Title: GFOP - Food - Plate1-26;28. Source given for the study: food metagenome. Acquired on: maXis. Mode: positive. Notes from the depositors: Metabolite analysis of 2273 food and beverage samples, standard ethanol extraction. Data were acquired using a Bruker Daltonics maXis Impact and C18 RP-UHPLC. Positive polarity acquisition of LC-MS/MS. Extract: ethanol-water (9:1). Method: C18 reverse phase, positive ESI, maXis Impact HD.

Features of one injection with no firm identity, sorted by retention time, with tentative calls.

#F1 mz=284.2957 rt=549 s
72.0452 ... 1% "C3H6NO+", 100.0752 ... 1% "C5H10NO+", 102.0918 ... 1% "C5H12NO+", 116.1078 ... 3% "C6H14NO+", 117.1080 ... 1%, 130.1238 ... 3% "C7H16NO+", 144.1381 ... 1% "C8H18NO+", 242.2844 ... 1% "C16H36N+"
268.3032 ... 3%, 284.2956 ... 100% "C18H38NO+ precursor"
Annotation?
[M+H]+ of C18H37NO; probably N,N-dimethylhexadecanamide, CCCCCCCCCCCCCCCC(=O)N(C)C or a near isomer. Class: Fatty Acyls. Estimated probability 0.72.
Ranked candidates for C18H37NO [M+H]+: 0.72 N,N-dimethylhexadecanamide, CCCCCCCCCCCCCCCC(=O)N(C)C | 0.28 something else

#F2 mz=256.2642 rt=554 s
58.0678 ... 6%, 70.0655 ... 9% "C4H8N+", 83.0855 ... 7% "C6H11+", 84.0813 ... 22% "C5H10N+", 97.1011 ... 5% "C7H13+", 98.0972 ... 6% "C6H12N+", 238.2527 ... 21% "C16H32N+", 240.2684 ... 33%
241.2701 ... 5%, 256.2639 ... 100% "C16H34NO+ precursor"
What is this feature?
Composition C16H34NO+; not identified further. Estimated probability 1.00.

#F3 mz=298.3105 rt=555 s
83.0855 ... 2%, 84.0794 ... 3%, 102.0913 ... 2%, 116.1045 ... 2%, 238.2482 ... 3%, 256.2207 ... 2%, 256.2639 ... 79% "C16H34NO+", 257.2667 ... 15%
258.2741 ... 2%, 298.3112 ... 100% "C19H40NO+ precursor"
What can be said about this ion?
Likely formula C19H39NO ([M+H]+, ion C19H40NO+). Class: Fatty Acyls. This scan alone may not settle the call. Estimated probability 0.91.

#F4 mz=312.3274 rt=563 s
71.0508 ... 1%, 88.0761 ... 10% "C4H10NO+", 89.0809 ... 1%, 142.9395 ... 1%, 149.0629 ... 1%, 242.2821 ... 1%, 271.2805 ... 1%, 296.3317 ... 1%
312.3273 ... 100% "C20H42NO+ precursor"
Identity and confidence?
Likely formula C20H41NO ([M+H]+, ion C20H42NO+). This scan alone may not settle the call. Estimated probability 0.92.

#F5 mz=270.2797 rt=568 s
70.0642 ... 5%, 83.0868 ... 8%, 84.0816 ... 9% "C5H10N+", 97.1009 ... 4% "C7H13+", 154.1585 ... 4% "C10H20N+", 228.2719 ... 4%, 252.2689 ... 15% "C17H34N+", 270.2805 ... 100% "C17H36NO+ precursor"
Identity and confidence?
Likely formula C17H35NO ([M+H]+, ion C17H36NO+). This scan alone may not settle the call. Estimated probability 0.78.

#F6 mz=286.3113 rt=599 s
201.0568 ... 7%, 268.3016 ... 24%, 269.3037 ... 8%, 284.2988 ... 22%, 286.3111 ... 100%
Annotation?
Likely formula C18H39NO ([M+H]+, ion C18H40NO+).

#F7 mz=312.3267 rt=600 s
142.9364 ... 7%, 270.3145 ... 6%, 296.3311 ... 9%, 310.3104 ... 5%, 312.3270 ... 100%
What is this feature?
Composition C20H42NO+; not identified further.

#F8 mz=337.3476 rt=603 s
81.0706 ... 29% "C6H9+", 85.1031 ... 27%, 95.0859 ... 60% "C7H11+", 97.1020 ... 17% "C7H13+", 109.1017 ... 27% "C8H13+", 123.1168 ... 18% "C9H15+", 142.9370 ... 42%, 298.3077 ... 16%
319.3337 ... 16%, 337.3461 ... 100% "C23H45O+ precursor"
Best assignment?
Composition C23H45O+; not identified further. This scan alone may not settle the call. Estimated probability 0.97.

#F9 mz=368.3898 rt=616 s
88.0764 ... 1% "C4H10NO+", 102.0918 ... 1% "C5H12NO+", 172.1696 ... 4% "C10H22NO+", 186.2248 ... 1%, 200.2014 ... 21% "C12H26NO+", 201.2053 ... 3%, 228.2313 ... 1%, 256.2663 ... 1%
352.3936 ... 2%, 368.3897 ... 100% "C24H50NO+ precursor"
Annotation?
Likely formula C24H49NO ([M+H]+, ion C24H50NO+). Class: Fatty Acyls. Estimated probability 0.93.
Ranked candidates for C24H49NO [M+H]+: 0.30 N-dodecyldodecanamide, CCCCCCCCCCCCNC(=O)CCCCCCCCCCC | 0.14 N-octylhexadecanamide, CCCCCCCCCCCCCCCC(=O)NCCCCCCCC | 0.12 N-tetradecyldecanamide, CCCCCCCCCCCCCCNC(=O)CCCCCCCCC | 0.44 something else

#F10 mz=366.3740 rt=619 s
88.0772 ... 12%, 95.0861 ... 14% "C7H11+", 97.1013 ... 18% "C7H13+", 107.0857 ... 12% "C8H11+", 128.1085 ... 12%, 135.1166 ... 25% "C10H15+", 144.1379 ... 100% "C8H18NO+", 200.2020 ... 12% "C12H26NO+"
352.3962 ... 13%, 366.3742 ... 28% "C24H48NO+ precursor"
What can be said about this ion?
Probably FA 24:1 amide, C24H47NO, as [M+H]+. Estimated probability 0.75.

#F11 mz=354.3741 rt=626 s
142.9385 ... 1%, 158.1553 ... 5%, 186.1855 ... 13% "C11H24NO+", 187.1876 ... 1%, 200.2376 ... 7% "C13H30N+", 214.2163 ... 5% "C13H28NO+", 228.2719 ... 2%, 284.2919 ... 1%
352.3542 ... 1%, 354.3735 ... 100% "C23H48NO+ precursor"
Which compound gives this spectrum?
Tentatively N-dodecylundecanamide, CCCCCCCCCCCCNC(=O)CCCCCCCCCC or a related isomer (C23H47NO, [M+H]+). Class: Fatty Acyls. Estimated probability 0.52.
Ranked candidates for C23H47NO [M+H]+: 0.36 N-dodecylundecanamide, CCCCCCCCCCCCNC(=O)CCCCCCCCCC | 0.04 CCCCCCCCCCCCN(C)C(=O)CCCCCCCCC (in silico) | 0.60 something else

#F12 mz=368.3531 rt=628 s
101.0585 ... 6%, 142.9415 ... 13%, 200.2390 ... 11%, 282.3169 ... 100% "C19H40N+", 283.3177 ... 23%, 326.3439 ... 34% "C21H44NO+", 327.3473 ... 7%, 352.3522 ... 6%
352.3945 ... 47%, 353.3983 ... 12%
What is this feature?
Ion formula probably C23H46NO2+. This scan alone may not settle the call. Estimated probability 0.82.

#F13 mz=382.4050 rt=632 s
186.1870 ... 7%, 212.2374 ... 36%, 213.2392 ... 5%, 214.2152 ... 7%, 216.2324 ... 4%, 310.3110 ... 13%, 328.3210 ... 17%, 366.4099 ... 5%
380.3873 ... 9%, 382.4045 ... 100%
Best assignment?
Composition C25H52NO+; not identified further.

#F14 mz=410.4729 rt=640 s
186.2227 ... 2% "C12H28N+", 198.2199 ... 1%, 212.2372 ... 12% "C14H30N+", 213.2412 ... 1%, 226.2536 ... 5% "C15H32N+", 240.2695 ... 10% "C16H34N+", 241.2717 ... 1%, 242.2848 ... 2% "C16H36N+"
394.4406 ... 2% "C27H56N+", 410.4729 ... 100% "C28H60N+ precursor"
Annotation?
Likely formula C28H60N ([M]+, ion C28H60N+). Class: Organonitrogen compounds. Estimated probability 0.84.

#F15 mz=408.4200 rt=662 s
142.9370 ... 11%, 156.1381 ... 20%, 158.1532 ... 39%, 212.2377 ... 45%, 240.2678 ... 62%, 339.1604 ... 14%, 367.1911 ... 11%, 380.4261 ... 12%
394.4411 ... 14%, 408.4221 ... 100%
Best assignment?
Ion formula probably C27H54NO+.

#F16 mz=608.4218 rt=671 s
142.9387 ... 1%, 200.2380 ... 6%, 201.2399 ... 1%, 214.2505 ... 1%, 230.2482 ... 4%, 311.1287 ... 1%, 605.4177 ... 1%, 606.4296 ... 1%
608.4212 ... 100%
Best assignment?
Ion formula probably C36H60NNaO3P+. This ion alone may not settle the call.

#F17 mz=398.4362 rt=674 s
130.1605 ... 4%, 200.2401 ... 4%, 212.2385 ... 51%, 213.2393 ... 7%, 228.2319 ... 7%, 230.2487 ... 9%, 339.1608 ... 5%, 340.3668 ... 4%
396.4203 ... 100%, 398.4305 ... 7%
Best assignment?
Composition C26H56NO+; not identified further.

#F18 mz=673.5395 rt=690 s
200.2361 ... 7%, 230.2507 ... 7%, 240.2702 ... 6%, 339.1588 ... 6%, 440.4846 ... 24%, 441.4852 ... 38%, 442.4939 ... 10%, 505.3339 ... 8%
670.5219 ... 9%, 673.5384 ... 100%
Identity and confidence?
Composition C40H74NaO6+; not identified further. This scan alone may not settle the call.

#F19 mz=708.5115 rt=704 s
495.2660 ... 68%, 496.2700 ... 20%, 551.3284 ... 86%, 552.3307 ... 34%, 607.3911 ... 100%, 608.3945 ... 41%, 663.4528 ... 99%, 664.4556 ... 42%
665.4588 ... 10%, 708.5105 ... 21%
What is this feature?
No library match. Candidate ion formulas, none certain: C46H66N3O3+ 0.09. Losses from the precursor: C2H7N to 663.4528.

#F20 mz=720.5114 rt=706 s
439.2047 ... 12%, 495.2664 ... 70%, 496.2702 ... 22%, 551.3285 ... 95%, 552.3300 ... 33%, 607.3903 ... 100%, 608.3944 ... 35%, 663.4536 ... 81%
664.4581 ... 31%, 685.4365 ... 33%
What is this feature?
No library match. Candidate ion formulas, none certain: C38H76NO7P2+ 0.38.

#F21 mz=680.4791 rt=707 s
439.2035 ... 16% "C26H32O4P+", 495.2661 ... 91% "C30H40O4P+", 496.2707 ... 29%, 551.3284 ... 93% "C34H48O4P+", 552.3312 ... 41%, 607.3909 ... 100% "C38H56O4P+", 608.3941 ... 39%, 609.4000 ... 8%
663.4534 ... 75% "C42H64O4P+", 664.4565 ... 31%
What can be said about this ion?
[M+NH4]+ of C42H63O4P, probably Tris(2,4-di-tert-butylphenyl)phosphate, CC(C)(C)c1ccc(OP(=O)(Oc2ccc(C(C)(C)C)cc2C(C)(C)C)Oc2ccc(C(C)(C)C)cc2C(C)(C)C)c(C(C)(C)C)c1. Class: Organic phosphoric acids and derivatives. Estimated probability 0.80.
Ranked candidates for C42H63O4P [M+NH4]+: 0.80 Tris(2,4-di-tert-butylphenyl)phosphate, CC(C)(C)c1ccc(OP(=O)(Oc2ccc(C(C)(C)C)cc2C(C)(C)C)Oc2ccc(C(C)(C)C)cc2C(C)(C)C)c(C(C)(C)C)c1 | 0.20 something else

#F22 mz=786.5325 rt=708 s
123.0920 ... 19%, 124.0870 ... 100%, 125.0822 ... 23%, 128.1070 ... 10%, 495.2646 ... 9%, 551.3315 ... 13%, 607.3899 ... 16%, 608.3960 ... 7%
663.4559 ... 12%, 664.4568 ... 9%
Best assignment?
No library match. No confident formula. By mass alone: 125.0822 C5H9N4+, 124.0870 C6H10N3+, 123.0920 C7H11N2+.

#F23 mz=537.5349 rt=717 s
200.2361 ... 5%, 281.2963 ... 16% "C18H37N2+", 282.2792 ... 100% "C18H36NO+", 283.2822 ... 18%, 299.3070 ... 24% "C18H39N2O+", 300.3119 ... 4%, 311.1267 ... 4%, 535.3184 ... 2%
535.3594 ... 3%, 537.5363 ... 5% "C34H69N2O2+ precursor"
Identity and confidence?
Tentatively N-[2-(hexadecanoylamino)ethyl]hexadecanamide, CCCCCCCCCCCCCCCC(=O)NCCNC(=O)CCCCCCCCCCCCCCC or a related isomer (C34H68N2O2, [M+H]+). Class: Fatty Acyls. This scan alone may not settle the call. Estimated probability 0.57.
Ranked candidates for C34H68N2O2 [M+H]+: 0.57 N-[2-(hexadecanoylamino)ethyl]hexadecanamide, CCCCCCCCCCCCCCCC(=O)NCCNC(=O)CCCCCCCCCCCCCCC | 0.43 something else

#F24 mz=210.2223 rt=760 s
70.0656 ... 100% "C4H8N+", 84.0808 ... 39% "C5H10N+", 126.1269 ... 45%, 140.1431 ... 34% "C9H18N+", 154.1608 ... 87%, 168.1761 ... 20%, 182.1890 ... 15%
What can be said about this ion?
Ion formula probably C14H28N+. This scan alone may not settle the call. Estimated probability 0.83.

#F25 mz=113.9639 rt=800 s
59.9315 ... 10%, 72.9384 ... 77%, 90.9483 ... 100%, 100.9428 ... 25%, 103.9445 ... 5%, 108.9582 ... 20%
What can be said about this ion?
Reads as inorganic or metal-containing ion. Estimated probability 0.80.

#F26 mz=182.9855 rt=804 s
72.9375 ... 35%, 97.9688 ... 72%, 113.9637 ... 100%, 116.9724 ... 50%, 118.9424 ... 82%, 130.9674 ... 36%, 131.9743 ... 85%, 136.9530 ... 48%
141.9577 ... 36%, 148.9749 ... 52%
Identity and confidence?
Reads as inorganic or metal-containing ion. Estimated probability 0.80.
